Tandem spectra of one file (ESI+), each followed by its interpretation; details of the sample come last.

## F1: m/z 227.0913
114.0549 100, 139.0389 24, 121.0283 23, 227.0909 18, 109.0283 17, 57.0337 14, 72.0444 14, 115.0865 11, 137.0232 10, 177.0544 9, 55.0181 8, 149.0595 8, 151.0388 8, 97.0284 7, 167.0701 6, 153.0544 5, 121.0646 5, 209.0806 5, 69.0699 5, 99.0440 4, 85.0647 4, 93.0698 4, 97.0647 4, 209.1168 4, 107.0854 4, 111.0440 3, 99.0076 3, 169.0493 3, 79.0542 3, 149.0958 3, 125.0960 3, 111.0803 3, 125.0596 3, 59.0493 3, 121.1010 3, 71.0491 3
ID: C11H15O5+; most likely C11H14O5 as [M+H]+. No structure assigned. Much of the strong signal is not assigned to this ion. Eluted at 3.4 min.

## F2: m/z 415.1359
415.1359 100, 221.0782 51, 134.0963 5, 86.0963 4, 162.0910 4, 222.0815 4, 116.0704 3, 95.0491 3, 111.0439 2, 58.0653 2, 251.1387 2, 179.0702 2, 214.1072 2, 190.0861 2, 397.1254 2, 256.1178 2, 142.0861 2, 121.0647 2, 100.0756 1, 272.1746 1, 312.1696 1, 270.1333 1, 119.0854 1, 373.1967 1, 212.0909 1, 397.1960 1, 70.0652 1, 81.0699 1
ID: C20H24NaO8+; most likely C20H24O8 as [M+Na]+. No structure assigned. This scan alone may not settle the call. Eluted at 3.3 min.
Peaks: 415.1359 C20H24NaO8+ precursor | 221.0782 C10H14NaO4+ | 179.0702 C10H11O3+ | 111.0439 C6H7O2+ | 95.0491 C6H7O+

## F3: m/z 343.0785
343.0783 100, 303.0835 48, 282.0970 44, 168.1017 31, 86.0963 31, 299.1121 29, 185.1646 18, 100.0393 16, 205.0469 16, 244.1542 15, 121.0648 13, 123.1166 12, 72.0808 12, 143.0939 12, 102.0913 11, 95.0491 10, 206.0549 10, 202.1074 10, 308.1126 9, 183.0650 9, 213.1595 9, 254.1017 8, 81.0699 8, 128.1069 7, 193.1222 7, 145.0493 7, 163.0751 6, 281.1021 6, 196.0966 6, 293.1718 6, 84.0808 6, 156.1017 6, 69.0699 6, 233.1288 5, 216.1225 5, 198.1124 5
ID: By mass alone: 156.1017 C8H14NO2+, 145.0493 C6H9O4+, 128.1069 C7H14NO+, 123.1166 C9H15+, 121.0648 C8H9O+, 102.0913 C5H12NO+, 100.0393 C4H6NO2+, 95.0491 C6H7O+, 86.0963 C5H12N+, 84.0808 C5H10N+, 81.0699 C6H9+, 72.0808 C4H10N+, 69.0699 C5H9+. Possible markers: 86.0963 (leucine or isoleucine immonium). No confident formula. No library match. Eluted at 3.2 min.

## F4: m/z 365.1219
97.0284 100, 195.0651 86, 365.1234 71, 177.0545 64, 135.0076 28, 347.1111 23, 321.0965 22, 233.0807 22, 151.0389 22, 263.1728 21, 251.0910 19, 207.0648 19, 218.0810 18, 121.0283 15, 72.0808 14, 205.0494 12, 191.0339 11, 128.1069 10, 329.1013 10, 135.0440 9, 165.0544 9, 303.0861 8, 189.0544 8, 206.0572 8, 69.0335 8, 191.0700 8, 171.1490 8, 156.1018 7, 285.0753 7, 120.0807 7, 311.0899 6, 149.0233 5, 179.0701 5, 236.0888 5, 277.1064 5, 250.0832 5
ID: C18H21O8+; most likely C18H20O8 as [M+H]+. No structure assigned. Eluted at 3.0 min.
Peaks: 365.1234 C18H21O8+ precursor | 347.1111 C18H19O7+ | 329.1013 C18H17O6+ | 321.0965 C16H17O7+ | 303.0861 C16H15O6+ | 285.0753 C16H13O5+ | 277.1064 C15H17O5+ | 251.0910 C13H15O5+ | 233.0807 C13H13O4+ | 207.0648 C11H11O4+ | 205.0494 C11H9O4+ | 195.0651 C10H11O4+ | 191.0700 C11H11O3+ | 191.0339 C10H7O4+ | 189.0544 C11H9O3+ | 179.0701 C10H11O3+ | 177.0545 C10H9O3+ | 165.0544 C9H9O3+ | 151.0389 C8H7O3+ | 149.0233 C8H5O3+ | 135.0440 C8H7O2+ | 121.0283 C7H5O2+ | 97.0284 C5H5O2+ | 69.0335 C4H5O+

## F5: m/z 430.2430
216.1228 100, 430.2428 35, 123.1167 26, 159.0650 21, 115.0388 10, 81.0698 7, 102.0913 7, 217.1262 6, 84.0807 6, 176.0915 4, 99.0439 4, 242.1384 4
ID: Likely COC(=O)CCC(=O)OCCN1C(C)(C)CC(OC(=O)CCC(=O)OC)CC1(C)C (C21H35NO8, [M+H]+). Likely class: Carboxylic acids and derivatives. Eluted at 3.4 min.
Ranked candidates for C21H35NO8 [M+H]+: COC(=O)CCC(=O)OCCN1C(C)(C)CC(OC(=O)CCC(=O)OC)CC1(C)C, p=0.78 | other, p=0.22
Peaks: 430.2428 C21H36NO8+ precursor | 216.1228 C10H18NO4+ | 176.0915 C7H14NO4+ | 159.0650 C7H11O4+ | 123.1167 C9H15+ | 115.0388 C5H7O3+ | 102.0913 C5H12NO+ | 84.0807 C5H10N+ tetrahydropyridinium (piperidine type) | 81.0698 C6H9+

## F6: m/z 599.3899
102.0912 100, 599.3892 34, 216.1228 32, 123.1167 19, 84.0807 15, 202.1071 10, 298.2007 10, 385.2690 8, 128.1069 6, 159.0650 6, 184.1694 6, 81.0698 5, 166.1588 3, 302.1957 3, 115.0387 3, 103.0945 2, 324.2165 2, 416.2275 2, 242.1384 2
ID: Ranked ion formulas (unconfirmed): C31H55N2O9+ (95% of fragment height). Under C31H55N2O9+: assigned ions: 385.2690 C20H37N2O5+, 298.2007 C16H28NO4+, 216.1228 C10H18NO4+, 202.1071 C9H16NO4+, 184.1694 C11H22NO+, 159.0650 C7H11O4+, 128.1069 C7H14NO+, 123.1167 C9H15+, 102.0912 C5H12NO+, 84.0807 C5H10N+, 81.0698 C6H9+. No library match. Eluted at 2.9 min.

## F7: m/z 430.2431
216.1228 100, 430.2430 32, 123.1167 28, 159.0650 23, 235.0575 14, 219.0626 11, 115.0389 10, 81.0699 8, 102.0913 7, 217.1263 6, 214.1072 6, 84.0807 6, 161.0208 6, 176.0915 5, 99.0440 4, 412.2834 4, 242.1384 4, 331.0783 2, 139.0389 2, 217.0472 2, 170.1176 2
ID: Likely COC(=O)CCC(=O)OCCN1C(C)(C)CC(OC(=O)CCC(=O)OC)CC1(C)C (C21H35NO8, [M+H]+). Eluted at 3.0 min.
Ranked candidates for C21H35NO8 [M+H]+: COC(=O)CCC(=O)OCCN1C(C)(C)CC(OC(=O)CCC(=O)OC)CC1(C)C, p=0.76 | other, p=0.24
Peaks: 430.2430 C21H36NO8+ precursor | 242.1384 C12H20NO4+ | 216.1228 C10H18NO4+ | 214.1072 C10H16NO4+ | 176.0915 C7H14NO4+ | 159.0650 C7H11O4+ | 123.1167 C9H15+ | 115.0389 C5H7O3+ | 102.0913 C5H12NO+ | 99.0440 C5H7O2+ | 84.0807 C5H10N+ tetrahydropyridinium (piperidine type) | 81.0699 C6H9+

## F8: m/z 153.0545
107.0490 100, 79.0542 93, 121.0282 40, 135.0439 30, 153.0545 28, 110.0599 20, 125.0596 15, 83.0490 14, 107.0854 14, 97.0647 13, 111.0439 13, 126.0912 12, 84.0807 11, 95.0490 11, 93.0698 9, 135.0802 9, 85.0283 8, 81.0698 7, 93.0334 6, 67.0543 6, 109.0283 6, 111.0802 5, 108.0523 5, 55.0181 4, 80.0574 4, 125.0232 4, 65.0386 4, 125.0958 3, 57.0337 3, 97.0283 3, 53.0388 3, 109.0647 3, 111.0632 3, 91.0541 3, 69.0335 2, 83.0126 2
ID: Losses from the precursor: H2O to 135.0439, CH4O to 121.0282, CH2O2 to 107.0490, C2H2O3 to 79.0542. By mass alone: 125.0596 C7H9O2+, 111.0439 C6H7O2+, 109.0283 C6H5O2+, 107.0490 C7H7O+, 97.0647 C6H9O+, 95.0490 C6H7O+, 93.0698 C7H9+, 93.0334 C6H5O+, 85.0283 C4H5O2+, 83.0490 C5H7O+, 81.0698 C6H9+, 79.0542 C6H7+, 67.0543 C5H7+. No confident formula. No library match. Eluted at 3.3 min.

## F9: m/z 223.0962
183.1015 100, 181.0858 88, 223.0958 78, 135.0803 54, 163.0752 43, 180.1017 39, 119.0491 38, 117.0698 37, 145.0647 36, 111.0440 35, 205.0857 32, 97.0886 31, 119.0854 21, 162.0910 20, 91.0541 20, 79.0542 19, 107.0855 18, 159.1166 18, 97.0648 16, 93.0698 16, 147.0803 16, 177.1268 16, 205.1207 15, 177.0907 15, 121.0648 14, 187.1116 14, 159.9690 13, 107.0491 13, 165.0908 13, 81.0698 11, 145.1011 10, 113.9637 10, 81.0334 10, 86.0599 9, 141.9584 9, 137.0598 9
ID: Ion formula C12H15O4+; adduct and structure open. This scan alone may not settle the call. Eluted at 3.4 min.
Peaks: 223.0958 C12H15O4+ precursor | 205.0857 C12H13O3+ | 181.0858 C10H13O3+ | 177.0907 C11H13O2+ | 165.0908 C10H13O2+ | 163.0752 C10H11O2+ | 147.0803 C10H11O+ | 145.1011 C11H13+ | 145.0647 C10H9O+ | 137.0598 C8H9O2+ | 135.0803 C9H11O+ | 121.0648 C8H9O+ | 119.0854 C9H11+ | 119.0491 C8H7O+ | 117.0698 C9H9+ | 111.0440 C6H7O2+ | 107.0855 C8H11+ | 107.0491 C7H7O+ | 97.0648 C6H9O+ | 93.0698 C7H9+ | 91.0541 C7H7+ | 81.0698 C6H9+ | 81.0334 C5H5O+ | 79.0542 C6H7+

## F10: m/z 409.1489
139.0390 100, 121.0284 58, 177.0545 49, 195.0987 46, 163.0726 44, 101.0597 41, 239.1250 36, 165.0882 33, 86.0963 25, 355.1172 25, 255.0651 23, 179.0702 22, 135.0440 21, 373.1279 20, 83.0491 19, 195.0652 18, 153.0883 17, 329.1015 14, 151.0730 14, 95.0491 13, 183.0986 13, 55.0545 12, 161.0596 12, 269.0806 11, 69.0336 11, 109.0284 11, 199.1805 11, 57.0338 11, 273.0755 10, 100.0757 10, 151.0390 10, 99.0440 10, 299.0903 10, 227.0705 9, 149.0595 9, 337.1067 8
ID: Losses from the precursor: 2 H2O to 373.1279, 3 H2O to 355.1172. By mass alone: 139.0390 C7H7O3+, 109.0284 C6H5O2+, 101.0597 C5H9O2+, 100.0757 C5H10NO+, 99.0440 C5H7O2+, 95.0491 C6H7O+, 86.0963 C5H12N+, 83.0491 C5H7O+, 69.0336 C4H5O+, 57.0338 C3H5O+, 55.0545 C4H7+. Possible markers: 86.0963 (leucine or isoleucine immonium). No confident formula. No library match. Eluted at 2.9 min.

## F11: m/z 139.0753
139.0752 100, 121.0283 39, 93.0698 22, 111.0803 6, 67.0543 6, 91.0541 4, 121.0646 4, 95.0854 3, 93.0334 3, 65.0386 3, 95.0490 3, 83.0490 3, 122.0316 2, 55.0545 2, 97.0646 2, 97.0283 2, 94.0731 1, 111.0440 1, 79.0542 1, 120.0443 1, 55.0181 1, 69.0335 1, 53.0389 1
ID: Ion formula C8H11O2+; adduct and structure open. Eluted at 3.3 min.

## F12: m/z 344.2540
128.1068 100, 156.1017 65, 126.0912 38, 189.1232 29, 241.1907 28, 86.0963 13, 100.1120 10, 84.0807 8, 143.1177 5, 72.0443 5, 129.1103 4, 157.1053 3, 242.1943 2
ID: Ion formula probably C17H34N3O4+. Eluted at 2.9 min.
Peaks: 241.1907 C13H25N2O2+ | 189.1232 C8H17N2O3+ | 156.1017 C8H14NO2+ | 143.1177 C7H15N2O+ | 128.1068 C7H14NO+ | 126.0912 C7H12NO+ | 100.1120 C6H14N+ | 86.0963 C5H12N+ | 84.0807 C5H10N+ | 72.0443 C3H6NO+

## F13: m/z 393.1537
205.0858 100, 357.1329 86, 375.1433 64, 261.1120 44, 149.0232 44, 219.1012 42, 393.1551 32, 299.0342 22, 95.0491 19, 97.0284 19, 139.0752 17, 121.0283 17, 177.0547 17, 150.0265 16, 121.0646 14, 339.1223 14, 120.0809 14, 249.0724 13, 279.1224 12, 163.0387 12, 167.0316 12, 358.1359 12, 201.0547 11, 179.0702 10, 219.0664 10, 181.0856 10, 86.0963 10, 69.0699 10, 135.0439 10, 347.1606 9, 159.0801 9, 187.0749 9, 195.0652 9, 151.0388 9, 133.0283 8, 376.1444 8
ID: Losses from the precursor: H2O to 375.1433, 2 H2O to 357.1329, 3 H2O to 339.1223, C5H8O4 to 261.1120. By mass alone: 121.0646 C8H9O+, 120.0809 C8H10N+, 97.0284 C5H5O2+, 95.0491 C6H7O+, 86.0963 C5H12N+, 69.0699 C5H9+. No confident formula. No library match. Eluted at 3.3 min.

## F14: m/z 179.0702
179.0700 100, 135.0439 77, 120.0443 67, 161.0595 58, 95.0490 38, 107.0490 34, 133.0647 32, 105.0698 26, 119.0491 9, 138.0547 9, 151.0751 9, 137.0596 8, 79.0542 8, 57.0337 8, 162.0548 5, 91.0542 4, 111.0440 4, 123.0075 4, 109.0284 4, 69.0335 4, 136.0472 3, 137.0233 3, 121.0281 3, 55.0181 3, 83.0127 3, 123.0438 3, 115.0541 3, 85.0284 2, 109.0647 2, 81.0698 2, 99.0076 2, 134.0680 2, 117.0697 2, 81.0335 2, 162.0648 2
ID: C10H11O3+; most likely C10H10O3 as [M+H]+. No structure assigned. Eluted at 3.1 min.
Ranked candidates for C10H10O3 [M+H]+: 3-methyl-3,4-dihydro-1H-isochromene-5,8-dione, CC1CC2=C(CO1)C(=O)C=CC2=O, p=0.11 | other, p=0.89
Peaks: 179.0700 C10H11O3+ precursor | 161.0595 C10H9O2+ | 151.0751 C9H11O2+ | 137.0596 C8H9O2+ | 137.0233 C7H5O3+ | 135.0439 C8H7O2+ | 133.0647 C9H9O+ | 121.0281 C7H5O2+ | 119.0491 C8H7O+ | 111.0440 C6H7O2+ | 109.0284 C6H5O2+ | 107.0490 C7H7O+ | 105.0698 C8H9+ | 95.0490 C6H7O+ | 91.0542 C7H7+ | 79.0542 C6H7+ | 69.0335 C4H5O+ | 57.0337 C3H5O+ | 55.0181 C3H3O+

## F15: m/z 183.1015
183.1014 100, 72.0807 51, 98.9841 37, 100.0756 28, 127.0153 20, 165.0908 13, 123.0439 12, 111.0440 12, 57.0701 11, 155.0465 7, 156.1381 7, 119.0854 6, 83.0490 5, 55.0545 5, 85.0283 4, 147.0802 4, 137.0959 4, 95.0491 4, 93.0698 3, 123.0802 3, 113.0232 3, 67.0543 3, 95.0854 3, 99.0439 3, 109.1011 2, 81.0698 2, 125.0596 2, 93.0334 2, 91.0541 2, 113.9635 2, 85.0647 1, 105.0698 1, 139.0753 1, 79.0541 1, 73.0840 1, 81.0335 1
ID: Ion formula C10H15O3+; adduct and structure open. Eluted at 3.4 min.

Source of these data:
Organism or sample type: Alternaria
MS platform: Q Exactive
Sample: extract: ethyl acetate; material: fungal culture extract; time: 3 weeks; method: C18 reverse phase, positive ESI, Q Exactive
Project: Chemical and Genetic Fungal Diversity
Keywords: LCMS, ALTERNARIA
